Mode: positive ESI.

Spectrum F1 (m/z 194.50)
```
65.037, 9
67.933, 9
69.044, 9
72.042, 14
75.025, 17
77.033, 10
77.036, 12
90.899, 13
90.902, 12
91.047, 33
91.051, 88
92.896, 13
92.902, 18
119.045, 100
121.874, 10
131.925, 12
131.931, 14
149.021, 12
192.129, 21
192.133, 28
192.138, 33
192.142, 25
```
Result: Unknown. RT 11.9 min.

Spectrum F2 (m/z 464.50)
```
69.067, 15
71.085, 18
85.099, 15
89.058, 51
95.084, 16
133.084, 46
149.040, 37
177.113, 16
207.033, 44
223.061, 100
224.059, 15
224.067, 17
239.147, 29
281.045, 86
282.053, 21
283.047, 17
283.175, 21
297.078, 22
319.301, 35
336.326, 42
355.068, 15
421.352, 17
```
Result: Low-mass fragments fit 71.085 C5H11+. RT 12.0 min.

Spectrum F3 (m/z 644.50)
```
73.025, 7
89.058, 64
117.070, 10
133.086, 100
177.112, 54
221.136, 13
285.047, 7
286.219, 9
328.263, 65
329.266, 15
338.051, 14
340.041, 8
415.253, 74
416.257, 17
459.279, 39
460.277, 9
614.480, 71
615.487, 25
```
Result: Low-mass fragments fit 133.086 C6H13O3+, 117.070 C9H9+. RT 12.0 min.

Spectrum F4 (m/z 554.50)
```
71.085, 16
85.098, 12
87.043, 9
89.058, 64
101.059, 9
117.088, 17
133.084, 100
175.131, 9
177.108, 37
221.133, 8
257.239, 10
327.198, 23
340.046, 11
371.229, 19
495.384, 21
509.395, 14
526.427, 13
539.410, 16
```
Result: Low-mass fragments fit 71.085 C5H11+. RT 12.0 min.

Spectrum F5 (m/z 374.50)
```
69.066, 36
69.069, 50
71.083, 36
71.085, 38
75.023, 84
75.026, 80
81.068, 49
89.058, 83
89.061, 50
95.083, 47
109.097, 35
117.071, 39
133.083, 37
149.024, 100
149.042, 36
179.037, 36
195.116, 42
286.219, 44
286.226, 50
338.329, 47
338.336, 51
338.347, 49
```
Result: Low-mass fragments fit 71.085 C5H11+. RT 12.2 min.

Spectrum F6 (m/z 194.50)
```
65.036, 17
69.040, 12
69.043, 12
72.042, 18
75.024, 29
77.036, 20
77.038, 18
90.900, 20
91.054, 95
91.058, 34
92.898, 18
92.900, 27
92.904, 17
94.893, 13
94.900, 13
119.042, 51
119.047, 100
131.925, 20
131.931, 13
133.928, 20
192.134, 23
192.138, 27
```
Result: Not annotated. RT 12.0 min.

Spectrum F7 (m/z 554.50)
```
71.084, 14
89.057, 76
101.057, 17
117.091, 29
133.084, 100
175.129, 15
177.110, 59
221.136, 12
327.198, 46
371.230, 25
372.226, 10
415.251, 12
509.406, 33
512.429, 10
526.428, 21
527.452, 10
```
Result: Low-mass fragments fit 117.091 C6H13O2+. RT 12.0 min.

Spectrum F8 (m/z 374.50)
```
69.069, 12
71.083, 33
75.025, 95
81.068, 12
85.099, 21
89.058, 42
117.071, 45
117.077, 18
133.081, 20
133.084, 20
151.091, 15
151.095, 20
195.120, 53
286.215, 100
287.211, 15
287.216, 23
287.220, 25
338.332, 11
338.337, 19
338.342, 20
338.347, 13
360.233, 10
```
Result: No confident match or formula. RT 12.1 min.

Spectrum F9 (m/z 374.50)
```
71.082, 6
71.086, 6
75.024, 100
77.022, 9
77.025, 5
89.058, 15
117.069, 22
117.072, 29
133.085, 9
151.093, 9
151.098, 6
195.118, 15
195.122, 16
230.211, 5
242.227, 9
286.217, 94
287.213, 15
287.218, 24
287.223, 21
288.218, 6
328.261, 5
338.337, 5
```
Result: Low-mass fragments fit 151.098 C7H11N4+, 71.086 C5H11+. RT 12.1 min.

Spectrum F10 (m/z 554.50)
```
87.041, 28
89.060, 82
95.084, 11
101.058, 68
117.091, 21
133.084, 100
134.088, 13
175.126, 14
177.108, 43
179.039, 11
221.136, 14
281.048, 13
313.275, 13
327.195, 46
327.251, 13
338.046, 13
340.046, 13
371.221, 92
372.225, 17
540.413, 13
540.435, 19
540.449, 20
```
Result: Low-mass fragments fit 117.091 C6H13O2+, 89.060 C4H9O2+. RT 12.2 min.

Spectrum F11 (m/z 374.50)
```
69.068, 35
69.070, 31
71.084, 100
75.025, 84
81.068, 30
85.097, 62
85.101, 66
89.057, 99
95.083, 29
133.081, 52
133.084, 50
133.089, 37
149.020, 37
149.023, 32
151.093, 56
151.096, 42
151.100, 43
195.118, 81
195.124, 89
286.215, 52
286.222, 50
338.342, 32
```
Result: Low-mass fragments fit 151.096 C6H15O4+, 149.023 C8H5O3+, 69.070 C5H9+. RT 12.1 min.

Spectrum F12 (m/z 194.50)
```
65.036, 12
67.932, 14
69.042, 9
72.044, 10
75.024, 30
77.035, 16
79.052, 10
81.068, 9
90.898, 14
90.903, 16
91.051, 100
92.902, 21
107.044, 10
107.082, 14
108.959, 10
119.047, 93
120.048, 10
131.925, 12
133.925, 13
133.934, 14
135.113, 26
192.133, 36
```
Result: Not annotated. RT 12.1 min.

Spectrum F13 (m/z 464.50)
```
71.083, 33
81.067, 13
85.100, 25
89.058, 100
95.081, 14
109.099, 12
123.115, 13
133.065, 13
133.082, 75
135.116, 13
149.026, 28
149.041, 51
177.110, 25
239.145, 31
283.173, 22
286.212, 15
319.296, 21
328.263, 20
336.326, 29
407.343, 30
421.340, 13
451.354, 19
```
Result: Low-mass fragments fit 133.065 C9H9O+. RT 12.0 min.

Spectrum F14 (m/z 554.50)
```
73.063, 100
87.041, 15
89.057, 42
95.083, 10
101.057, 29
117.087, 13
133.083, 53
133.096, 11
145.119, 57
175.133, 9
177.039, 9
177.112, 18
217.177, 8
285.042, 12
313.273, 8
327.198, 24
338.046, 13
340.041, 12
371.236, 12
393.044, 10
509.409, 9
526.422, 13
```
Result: No confident match or formula. RT 12.1 min.

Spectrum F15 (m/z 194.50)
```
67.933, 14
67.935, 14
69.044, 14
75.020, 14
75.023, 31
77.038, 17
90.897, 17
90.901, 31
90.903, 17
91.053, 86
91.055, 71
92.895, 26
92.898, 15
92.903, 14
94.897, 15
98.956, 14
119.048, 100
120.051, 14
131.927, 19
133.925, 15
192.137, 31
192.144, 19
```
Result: Unassigned. RT 12.1 min.

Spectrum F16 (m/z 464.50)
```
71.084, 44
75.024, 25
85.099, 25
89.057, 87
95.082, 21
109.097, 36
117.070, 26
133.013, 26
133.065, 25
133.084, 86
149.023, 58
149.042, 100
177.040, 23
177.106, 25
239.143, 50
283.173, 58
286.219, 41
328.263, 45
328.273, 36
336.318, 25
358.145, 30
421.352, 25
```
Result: Low-mass fragments fit 117.070 C9H9+. RT 12.0 min.

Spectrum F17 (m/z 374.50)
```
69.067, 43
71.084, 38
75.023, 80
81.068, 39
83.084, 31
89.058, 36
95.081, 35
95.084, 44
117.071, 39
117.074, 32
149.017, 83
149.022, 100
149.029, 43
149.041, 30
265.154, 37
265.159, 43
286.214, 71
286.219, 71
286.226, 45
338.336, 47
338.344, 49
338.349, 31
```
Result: No annotation. RT 12.1 min.

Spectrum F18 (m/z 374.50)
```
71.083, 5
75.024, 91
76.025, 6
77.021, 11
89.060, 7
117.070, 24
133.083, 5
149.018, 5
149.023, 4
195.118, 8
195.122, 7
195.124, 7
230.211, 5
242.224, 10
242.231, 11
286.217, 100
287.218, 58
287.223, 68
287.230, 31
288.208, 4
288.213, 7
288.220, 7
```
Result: Low-mass fragments fit 117.070 C9H9+, 89.060 C4H9O2+. RT 12.1 min.

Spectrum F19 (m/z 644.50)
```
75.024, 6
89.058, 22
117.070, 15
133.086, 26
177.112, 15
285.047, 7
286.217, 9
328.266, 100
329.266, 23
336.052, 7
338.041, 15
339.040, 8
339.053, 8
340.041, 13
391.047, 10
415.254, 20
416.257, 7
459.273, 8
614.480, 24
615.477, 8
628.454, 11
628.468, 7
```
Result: Low-mass fragments fit 133.086 C6H13O3+, 117.070 C9H9+. RT 12.1 min.

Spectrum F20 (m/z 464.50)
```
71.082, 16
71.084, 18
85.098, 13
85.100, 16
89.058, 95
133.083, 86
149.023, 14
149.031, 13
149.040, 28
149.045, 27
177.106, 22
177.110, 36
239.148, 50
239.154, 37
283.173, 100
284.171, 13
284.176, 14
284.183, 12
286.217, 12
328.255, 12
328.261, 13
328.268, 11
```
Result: Unassigned. RT 11.9 min.

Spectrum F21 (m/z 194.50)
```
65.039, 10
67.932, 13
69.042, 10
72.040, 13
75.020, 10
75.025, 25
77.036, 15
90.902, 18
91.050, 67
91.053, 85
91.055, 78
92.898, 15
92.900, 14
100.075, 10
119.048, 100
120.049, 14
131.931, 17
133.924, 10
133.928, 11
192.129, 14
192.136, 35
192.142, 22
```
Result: Unassigned. RT 11.9 min.

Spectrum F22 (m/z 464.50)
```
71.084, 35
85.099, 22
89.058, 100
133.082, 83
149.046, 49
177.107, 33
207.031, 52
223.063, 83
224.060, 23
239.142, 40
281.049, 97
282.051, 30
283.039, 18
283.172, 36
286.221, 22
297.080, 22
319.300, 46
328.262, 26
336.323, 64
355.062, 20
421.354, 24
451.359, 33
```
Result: Low-mass fragments fit 149.046 C6H5N4O+. RT 12.0 min.

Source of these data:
Source given for the study: Water
Study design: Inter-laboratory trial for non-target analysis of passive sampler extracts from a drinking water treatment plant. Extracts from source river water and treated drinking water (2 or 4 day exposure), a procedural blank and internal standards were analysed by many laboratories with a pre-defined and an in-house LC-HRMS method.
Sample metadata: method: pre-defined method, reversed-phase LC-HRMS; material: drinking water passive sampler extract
